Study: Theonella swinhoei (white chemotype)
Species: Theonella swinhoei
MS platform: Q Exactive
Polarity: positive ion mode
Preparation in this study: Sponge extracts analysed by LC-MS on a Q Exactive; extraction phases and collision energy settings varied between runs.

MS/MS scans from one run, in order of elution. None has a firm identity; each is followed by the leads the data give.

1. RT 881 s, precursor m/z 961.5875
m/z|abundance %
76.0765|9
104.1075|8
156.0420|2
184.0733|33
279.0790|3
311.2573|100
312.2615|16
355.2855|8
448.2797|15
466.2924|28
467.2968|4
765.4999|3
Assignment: Fragments with one fitting formula: 104.1075 C5H14NO+, 76.0765 C3H10NO+.

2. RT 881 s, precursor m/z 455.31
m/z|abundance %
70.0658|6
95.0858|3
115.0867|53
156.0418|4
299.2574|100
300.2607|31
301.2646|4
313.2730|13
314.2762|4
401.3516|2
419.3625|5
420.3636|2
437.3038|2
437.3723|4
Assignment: Fragments with one fitting formula: 115.0867 C5H11N2O+, 70.0658 C4H8N+.

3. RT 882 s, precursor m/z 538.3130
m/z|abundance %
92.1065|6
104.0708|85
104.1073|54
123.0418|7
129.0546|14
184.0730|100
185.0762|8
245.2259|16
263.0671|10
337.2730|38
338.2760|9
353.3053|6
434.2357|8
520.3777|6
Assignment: Fragments with one fitting formula: 104.1073 C5H14NO+, 104.0708 C4H10NO2+. Possible markers: 104.1073 (choline).

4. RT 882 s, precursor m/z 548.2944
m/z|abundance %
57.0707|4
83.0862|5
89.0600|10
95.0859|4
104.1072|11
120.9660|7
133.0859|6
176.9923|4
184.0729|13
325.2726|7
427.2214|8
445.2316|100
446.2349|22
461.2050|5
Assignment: Fragments with one fitting formula: 104.1072 C5H14NO+, 89.0600 C4H9O2+.

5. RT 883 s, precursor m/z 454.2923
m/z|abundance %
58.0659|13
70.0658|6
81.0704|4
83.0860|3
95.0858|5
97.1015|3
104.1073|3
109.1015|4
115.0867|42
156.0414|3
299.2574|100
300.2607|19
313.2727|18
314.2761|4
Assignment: Fragments with one fitting formula: 115.0867 C5H11N2O+, 70.0658 C4H8N+, 58.0659 C3H8N+.

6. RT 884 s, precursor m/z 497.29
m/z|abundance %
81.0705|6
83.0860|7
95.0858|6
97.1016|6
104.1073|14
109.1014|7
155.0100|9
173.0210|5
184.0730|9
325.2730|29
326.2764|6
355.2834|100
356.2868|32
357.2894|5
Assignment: Fragments with one fitting formula: 109.1014 C8H13+, 104.1073 C5H14NO+, 97.1016 C7H13+, 95.0858 C7H11+, 83.0860 C6H11+, 81.0705 C6H9+.

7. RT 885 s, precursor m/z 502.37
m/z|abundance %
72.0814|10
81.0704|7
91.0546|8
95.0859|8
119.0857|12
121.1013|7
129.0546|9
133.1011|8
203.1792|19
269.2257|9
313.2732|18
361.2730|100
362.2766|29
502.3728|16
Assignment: Fragments with one fitting formula: 133.1011 C10H13+, 121.1013 C9H13+, 119.0857 C9H11+, 95.0859 C7H11+, 91.0546 C7H7+, 81.0704 C6H9+, 72.0814 C4H10N+.

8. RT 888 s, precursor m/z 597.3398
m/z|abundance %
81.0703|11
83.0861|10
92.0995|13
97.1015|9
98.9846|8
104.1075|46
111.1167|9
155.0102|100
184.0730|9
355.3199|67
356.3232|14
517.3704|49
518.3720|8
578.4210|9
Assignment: Fragments with one fitting formula: 111.1167 C8H15+, 104.1075 C5H14NO+, 97.1015 C7H13+, 83.0861 C6H11+, 81.0703 C6H9+. Possible markers: 104.1075 (choline).

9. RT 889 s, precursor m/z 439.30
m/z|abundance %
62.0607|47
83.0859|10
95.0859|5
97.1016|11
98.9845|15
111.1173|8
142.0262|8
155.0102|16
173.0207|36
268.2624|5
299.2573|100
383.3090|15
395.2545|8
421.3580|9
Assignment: Fragments with one fitting formula: 111.1173 C8H15+, 97.1016 C7H13+, 95.0859 C7H11+, 83.0859 C6H11+, 62.0607 C2H8NO+.

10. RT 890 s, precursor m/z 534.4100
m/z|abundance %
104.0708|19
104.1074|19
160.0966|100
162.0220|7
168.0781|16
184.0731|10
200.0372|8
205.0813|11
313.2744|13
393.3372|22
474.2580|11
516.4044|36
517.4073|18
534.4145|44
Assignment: Fragments with one fitting formula: 104.1074 C5H14NO+, 104.0708 C4H10NO2+. Possible markers: 104.1074 (choline).

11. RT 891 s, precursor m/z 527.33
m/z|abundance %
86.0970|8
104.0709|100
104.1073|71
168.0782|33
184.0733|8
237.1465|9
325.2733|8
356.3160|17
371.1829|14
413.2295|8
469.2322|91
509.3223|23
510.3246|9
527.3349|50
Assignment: Fragments with one fitting formula: 104.1073 C5H14NO+, 104.0709 C4H10NO2+, 86.0970 C5H12N+. Possible markers: 104.1073 (choline).

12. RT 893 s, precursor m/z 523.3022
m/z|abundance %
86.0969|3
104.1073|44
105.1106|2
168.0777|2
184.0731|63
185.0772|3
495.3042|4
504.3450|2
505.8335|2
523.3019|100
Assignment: Fragments with one fitting formula: 104.1073 C5H14NO+, 86.0969 C5H12N+. Possible markers: 104.1073 (choline).

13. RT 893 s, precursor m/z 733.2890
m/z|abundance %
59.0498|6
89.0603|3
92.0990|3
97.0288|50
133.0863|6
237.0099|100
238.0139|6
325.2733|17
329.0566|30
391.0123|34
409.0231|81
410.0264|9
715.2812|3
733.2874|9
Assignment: Fragments with one fitting formula: 133.0863 C6H13O3+, 97.0288 C5H5O2+, 59.0498 C3H7O+.

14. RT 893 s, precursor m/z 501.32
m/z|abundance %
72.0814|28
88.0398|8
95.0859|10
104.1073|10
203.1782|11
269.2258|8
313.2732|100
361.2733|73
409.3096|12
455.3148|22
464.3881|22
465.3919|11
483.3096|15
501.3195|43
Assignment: Fragments with one fitting formula: 104.1073 C5H14NO+, 95.0859 C7H11+, 88.0398 C3H6NO2+, 72.0814 C4H10N+.

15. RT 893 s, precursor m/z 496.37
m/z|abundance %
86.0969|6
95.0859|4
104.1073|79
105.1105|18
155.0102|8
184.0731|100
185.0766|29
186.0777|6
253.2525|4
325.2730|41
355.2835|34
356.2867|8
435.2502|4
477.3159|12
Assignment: Fragments with one fitting formula: 104.1073 C5H14NO+, 86.0969 C5H12N+. Possible markers: 104.1073 (choline).

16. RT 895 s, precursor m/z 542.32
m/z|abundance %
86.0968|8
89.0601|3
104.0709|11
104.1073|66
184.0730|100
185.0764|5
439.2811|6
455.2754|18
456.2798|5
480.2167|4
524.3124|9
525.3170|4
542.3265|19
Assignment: Fragments with one fitting formula: 104.1073 C5H14NO+, 104.0709 C4H10NO2+, 86.0968 C5H12N+. Possible markers: 104.1073 (choline).

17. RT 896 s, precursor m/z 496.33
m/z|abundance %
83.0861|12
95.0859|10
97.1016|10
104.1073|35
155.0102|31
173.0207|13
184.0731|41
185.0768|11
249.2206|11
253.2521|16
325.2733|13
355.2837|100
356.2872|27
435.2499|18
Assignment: Fragments with one fitting formula: 104.1073 C5H14NO+, 97.1016 C7H13+, 95.0859 C7H11+, 83.0861 C6H11+. Possible markers: 104.1073 (choline).

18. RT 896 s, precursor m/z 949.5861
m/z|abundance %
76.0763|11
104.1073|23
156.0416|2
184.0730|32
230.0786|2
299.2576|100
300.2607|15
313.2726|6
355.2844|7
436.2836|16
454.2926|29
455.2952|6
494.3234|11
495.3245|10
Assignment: Fragments with one fitting formula: 104.1073 C5H14NO+, 76.0763 C3H10NO+. Possible markers: 104.1073 (choline).

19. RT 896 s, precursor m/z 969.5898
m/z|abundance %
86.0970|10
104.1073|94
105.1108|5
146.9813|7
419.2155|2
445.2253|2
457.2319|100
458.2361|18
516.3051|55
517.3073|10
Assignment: Fragments with one fitting formula: 104.1073 C5H14NO+, 86.0970 C5H12N+. Possible markers: 104.1073 (choline).

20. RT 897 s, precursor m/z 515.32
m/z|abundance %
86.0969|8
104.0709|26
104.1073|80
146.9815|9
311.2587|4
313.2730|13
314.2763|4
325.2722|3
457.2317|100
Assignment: Fragments with one fitting formula: 104.1073 C5H14NO+, 104.0709 C4H10NO2+, 86.0969 C5H12N+. Possible markers: 104.1073 (choline).

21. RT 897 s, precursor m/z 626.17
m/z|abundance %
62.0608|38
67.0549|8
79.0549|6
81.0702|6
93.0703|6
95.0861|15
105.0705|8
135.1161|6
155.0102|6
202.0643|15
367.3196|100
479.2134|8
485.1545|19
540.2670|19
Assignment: Fragments with one fitting formula: 105.0705 C8H9+, 95.0861 C7H11+, 93.0703 C7H9+, 81.0702 C6H9+, 79.0549 C6H7+, 67.0549 C5H7+, 62.0608 C2H8NO+.

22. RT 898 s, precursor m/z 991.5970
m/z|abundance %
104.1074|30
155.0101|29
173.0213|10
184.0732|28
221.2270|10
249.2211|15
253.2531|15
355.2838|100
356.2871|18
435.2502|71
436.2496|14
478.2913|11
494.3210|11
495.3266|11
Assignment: Fragments with one fitting formula: 104.1074 C5H14NO+. Possible markers: 104.1074 (choline).

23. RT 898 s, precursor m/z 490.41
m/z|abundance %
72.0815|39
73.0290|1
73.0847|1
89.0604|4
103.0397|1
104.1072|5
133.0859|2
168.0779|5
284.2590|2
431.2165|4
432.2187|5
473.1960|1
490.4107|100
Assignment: Fragments with one fitting formula: 104.1072 C5H14NO+, 89.0604 C4H9O2+, 72.0815 C4H10N+.

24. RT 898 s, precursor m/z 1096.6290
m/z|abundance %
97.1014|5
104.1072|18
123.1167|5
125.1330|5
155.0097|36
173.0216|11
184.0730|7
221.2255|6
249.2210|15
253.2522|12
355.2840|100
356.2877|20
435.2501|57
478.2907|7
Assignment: Fragments with one fitting formula: 123.1167 C9H15+, 104.1072 C5H14NO+, 97.1014 C7H13+. Possible markers: 104.1072 (choline).

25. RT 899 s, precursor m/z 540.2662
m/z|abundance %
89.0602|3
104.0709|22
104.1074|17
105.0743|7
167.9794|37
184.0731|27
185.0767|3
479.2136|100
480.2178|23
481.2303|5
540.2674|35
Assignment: Fragments with one fitting formula: 104.1074 C5H14NO+, 104.0709 C4H10NO2+. Possible markers: 104.1074 (choline).

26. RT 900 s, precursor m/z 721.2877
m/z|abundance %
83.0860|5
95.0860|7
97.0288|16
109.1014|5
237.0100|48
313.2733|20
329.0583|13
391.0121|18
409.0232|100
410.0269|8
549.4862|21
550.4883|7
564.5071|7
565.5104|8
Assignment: Fragments with one fitting formula: 109.1014 C8H13+, 97.0288 C5H5O2+, 95.0860 C7H11+, 83.0860 C6H11+.

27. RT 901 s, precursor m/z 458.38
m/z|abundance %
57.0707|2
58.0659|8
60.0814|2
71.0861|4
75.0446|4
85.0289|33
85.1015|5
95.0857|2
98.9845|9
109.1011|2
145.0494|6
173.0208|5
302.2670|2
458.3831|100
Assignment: Fragments with one fitting formula: 109.1011 C8H13+, 95.0857 C7H11+, 85.1015 C6H13+, 85.0289 C4H5O2+, 75.0446 C3H7O2+, 71.0861 C5H11+, 60.0814 C3H10N+, 58.0659 C3H8N+, 57.0707 C4H9+. Possible markers: 85.0289 (the acylcarnitine marker).

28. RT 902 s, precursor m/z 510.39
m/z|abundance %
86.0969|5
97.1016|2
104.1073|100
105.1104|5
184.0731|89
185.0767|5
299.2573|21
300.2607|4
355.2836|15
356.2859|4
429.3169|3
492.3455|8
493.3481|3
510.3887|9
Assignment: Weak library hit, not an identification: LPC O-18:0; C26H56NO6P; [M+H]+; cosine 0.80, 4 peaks. Fragments with one fitting formula: 104.1073 C5H14NO+, 86.0969 C5H12N+. Possible markers: 104.1073 (choline).

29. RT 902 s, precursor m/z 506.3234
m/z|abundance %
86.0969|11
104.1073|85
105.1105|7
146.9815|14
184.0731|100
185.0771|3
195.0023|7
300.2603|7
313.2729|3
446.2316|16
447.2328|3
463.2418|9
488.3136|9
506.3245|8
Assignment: Fragments with one fitting formula: 104.1073 C5H14NO+, 86.0969 C5H12N+. Possible markers: 104.1073 (choline).
